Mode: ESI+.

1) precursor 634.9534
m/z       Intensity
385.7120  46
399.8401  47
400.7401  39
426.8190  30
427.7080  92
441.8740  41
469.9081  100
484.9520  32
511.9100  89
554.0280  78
Likely inorganic or metal-containing ion. Confidence 0.65. Eluted at 54.6 min.

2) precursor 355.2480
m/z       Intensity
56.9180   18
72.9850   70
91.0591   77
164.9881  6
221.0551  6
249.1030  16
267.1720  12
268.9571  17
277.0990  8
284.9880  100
Likely siloxane background ion. This scan alone may not settle the call. Confidence 0.93. Eluted at 54.6 min.

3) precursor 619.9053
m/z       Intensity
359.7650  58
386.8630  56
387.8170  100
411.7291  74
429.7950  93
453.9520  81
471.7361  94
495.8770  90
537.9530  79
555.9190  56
Likely inorganic or metal-containing ion. Confidence 0.65. Eluted at 54.6 min.

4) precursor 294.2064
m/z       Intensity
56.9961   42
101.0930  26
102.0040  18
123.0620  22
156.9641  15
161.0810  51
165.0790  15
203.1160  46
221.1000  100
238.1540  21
Best ion formula, uncertain: C17H28NO3+. Some main peaks are unassigned, so the spectrum may be mixed. Eluted at 54.6 min.

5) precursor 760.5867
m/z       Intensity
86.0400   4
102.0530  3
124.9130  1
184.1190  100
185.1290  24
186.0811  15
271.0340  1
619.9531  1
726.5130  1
Best ion formula, uncertain: C42H83NO8P+. This scan alone may not settle the call. Some main peaks are unassigned, so the spectrum may be mixed. Eluted at 54.6 min.

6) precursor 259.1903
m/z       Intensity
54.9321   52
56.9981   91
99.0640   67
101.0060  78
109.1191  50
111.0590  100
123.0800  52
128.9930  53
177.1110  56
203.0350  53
Best ion formula, uncertain: C14H27O4+. Some main peaks are unassigned, so the spectrum may be mixed. Eluted at 54.6 min.

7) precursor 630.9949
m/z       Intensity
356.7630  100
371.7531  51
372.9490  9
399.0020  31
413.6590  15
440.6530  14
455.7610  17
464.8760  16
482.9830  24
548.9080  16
Likely inorganic or metal-containing ion. Confidence 0.65. Eluted at 54.6 min.

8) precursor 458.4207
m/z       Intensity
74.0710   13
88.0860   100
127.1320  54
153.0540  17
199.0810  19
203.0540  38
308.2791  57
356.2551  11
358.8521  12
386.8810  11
No confident formula. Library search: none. Eluted at 54.6 min.

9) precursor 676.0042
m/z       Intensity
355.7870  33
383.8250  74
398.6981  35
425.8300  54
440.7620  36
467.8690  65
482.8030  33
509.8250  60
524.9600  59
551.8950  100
Likely inorganic or metal-containing ion. Confidence 0.65. Eluted at 54.6 min.

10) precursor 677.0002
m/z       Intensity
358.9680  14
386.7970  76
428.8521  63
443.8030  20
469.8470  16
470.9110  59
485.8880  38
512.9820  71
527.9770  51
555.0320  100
Likely inorganic or metal-containing ion. Confidence 0.65. Eluted at 54.6 min.

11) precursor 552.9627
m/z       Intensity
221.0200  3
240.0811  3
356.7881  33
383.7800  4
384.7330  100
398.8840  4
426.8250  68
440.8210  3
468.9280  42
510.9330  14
Likely inorganic or metal-containing ion. Confidence 0.65. Eluted at 54.6 min.

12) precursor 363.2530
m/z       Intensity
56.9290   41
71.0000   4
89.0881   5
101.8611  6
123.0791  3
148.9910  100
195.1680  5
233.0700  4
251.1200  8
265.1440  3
Best ion formula, uncertain: C22H35O4+. Some main peaks are unassigned, so the spectrum may be mixed. Eluted at 54.6 min.

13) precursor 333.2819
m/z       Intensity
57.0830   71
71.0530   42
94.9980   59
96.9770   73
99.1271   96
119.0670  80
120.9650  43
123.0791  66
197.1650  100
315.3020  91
No confident formula. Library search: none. Eluted at 54.6 min.

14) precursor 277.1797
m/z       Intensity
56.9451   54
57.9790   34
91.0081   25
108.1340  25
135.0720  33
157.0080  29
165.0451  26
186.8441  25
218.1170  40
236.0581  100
Best ion formula, uncertain: C17H25O3+. This ion alone may not settle the call. Some main peaks are unassigned, so the spectrum may be mixed. Eluted at 54.6 min.

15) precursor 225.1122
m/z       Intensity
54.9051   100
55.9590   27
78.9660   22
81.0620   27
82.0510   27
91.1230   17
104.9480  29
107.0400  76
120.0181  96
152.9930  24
Ion formula C12H17O4+; adduct and structure open. This scan alone may not settle the call. Some main peaks are unassigned, so the spectrum may be mixed. Eluted at 54.6 min.

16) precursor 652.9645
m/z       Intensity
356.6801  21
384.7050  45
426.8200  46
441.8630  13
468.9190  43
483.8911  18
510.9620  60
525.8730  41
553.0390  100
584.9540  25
Likely inorganic or metal-containing ion. Confidence 0.65. Eluted at 54.6 min.

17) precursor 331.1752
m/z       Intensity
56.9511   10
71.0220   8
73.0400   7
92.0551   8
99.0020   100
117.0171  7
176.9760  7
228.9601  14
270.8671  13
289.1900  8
No confident formula. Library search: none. Eluted at 54.6 min.

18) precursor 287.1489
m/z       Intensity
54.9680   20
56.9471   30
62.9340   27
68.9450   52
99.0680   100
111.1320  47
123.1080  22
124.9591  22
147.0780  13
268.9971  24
No confident formula. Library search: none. Eluted at 54.6 min.

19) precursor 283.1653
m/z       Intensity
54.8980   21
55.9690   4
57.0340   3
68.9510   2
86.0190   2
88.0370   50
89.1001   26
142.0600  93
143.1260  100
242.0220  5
Best ion formula, uncertain: C14H23N2O4+. This scan alone may not settle the call. Some main peaks are unassigned, so the spectrum may be mixed. Eluted at 54.6 min.

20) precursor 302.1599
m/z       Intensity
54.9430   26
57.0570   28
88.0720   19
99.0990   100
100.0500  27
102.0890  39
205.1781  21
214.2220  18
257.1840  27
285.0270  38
Ion formula C14H24NO6+; adduct and structure open. This scan alone may not settle the call. Some main peaks are unassigned, so the spectrum may be mixed. Eluted at 54.6 min.

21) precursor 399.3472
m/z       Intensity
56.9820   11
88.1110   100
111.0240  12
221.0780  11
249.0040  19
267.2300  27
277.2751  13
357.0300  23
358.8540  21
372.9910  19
Best ion formula, uncertain: C24H47O4+. Some main peaks are unassigned, so the spectrum may be mixed. Eluted at 54.6 min.

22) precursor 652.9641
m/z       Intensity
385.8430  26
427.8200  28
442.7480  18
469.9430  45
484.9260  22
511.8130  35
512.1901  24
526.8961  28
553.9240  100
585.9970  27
Likely inorganic or metal-containing ion. Confidence 0.65. Eluted at 54.6 min.

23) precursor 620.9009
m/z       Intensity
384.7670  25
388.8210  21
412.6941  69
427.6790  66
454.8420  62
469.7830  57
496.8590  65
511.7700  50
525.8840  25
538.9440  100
Likely inorganic or metal-containing ion. Confidence 0.65. Eluted at 54.6 min.

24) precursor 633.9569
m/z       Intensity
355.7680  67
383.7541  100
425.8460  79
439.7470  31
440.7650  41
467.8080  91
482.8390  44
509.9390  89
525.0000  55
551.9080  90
Likely inorganic or metal-containing ion. Confidence 0.65. Eluted at 54.6 min.

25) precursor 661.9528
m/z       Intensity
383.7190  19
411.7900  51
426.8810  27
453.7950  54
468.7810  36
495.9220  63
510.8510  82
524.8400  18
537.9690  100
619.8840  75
Likely inorganic or metal-containing ion. Confidence 0.65. Eluted at 54.6 min.

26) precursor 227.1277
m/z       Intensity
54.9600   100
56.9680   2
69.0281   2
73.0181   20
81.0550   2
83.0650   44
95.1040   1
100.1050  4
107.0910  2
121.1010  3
Ion formula C12H19O4+; adduct and structure open. This scan alone may not settle the call. Some main peaks are unassigned, so the spectrum may be mixed. Eluted at 54.6 min.

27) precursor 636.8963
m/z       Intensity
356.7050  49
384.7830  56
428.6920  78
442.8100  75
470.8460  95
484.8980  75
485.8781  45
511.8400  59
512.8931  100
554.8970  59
Likely inorganic or metal-containing ion. Confidence 0.65. Eluted at 54.6 min.

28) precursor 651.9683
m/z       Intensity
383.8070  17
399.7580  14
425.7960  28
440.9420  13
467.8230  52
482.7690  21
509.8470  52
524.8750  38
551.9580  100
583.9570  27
Likely inorganic or metal-containing ion. Confidence 0.65. Eluted at 54.7 min.

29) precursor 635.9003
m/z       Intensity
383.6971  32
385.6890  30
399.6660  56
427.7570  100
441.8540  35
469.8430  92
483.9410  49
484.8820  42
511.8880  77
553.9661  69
Likely inorganic or metal-containing ion. Confidence 0.65. Eluted at 54.7 min.

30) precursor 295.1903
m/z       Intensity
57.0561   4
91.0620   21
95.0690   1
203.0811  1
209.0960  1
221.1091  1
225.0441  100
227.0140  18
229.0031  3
Likely siloxane background ion. This scan alone may not settle the call. Confidence 0.93. Eluted at 54.7 min.

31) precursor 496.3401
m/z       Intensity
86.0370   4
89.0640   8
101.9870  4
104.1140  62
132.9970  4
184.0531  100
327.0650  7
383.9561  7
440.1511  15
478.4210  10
Best ion formula, uncertain: C24H51NO7P+. This scan alone may not settle the call. Eluted at 54.7 min.

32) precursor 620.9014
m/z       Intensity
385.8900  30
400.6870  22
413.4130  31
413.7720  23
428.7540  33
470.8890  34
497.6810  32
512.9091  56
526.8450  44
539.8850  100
Likely inorganic or metal-containing ion. Confidence 0.65. Eluted at 54.7 min.

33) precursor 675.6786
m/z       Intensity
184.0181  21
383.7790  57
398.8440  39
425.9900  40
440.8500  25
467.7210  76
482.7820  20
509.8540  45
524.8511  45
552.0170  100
Likely inorganic or metal-containing ion. Confidence 0.65. Eluted at 54.7 min.

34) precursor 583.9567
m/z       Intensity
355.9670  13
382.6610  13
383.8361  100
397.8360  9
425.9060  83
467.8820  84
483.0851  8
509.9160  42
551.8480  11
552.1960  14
Likely inorganic or metal-containing ion. Confidence 0.65. Eluted at 54.7 min.

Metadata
Source: Homo sapiens
Instrument: Orbitrap Eclipse
Method: MS/MS in quadrupole linear ion trap
Material: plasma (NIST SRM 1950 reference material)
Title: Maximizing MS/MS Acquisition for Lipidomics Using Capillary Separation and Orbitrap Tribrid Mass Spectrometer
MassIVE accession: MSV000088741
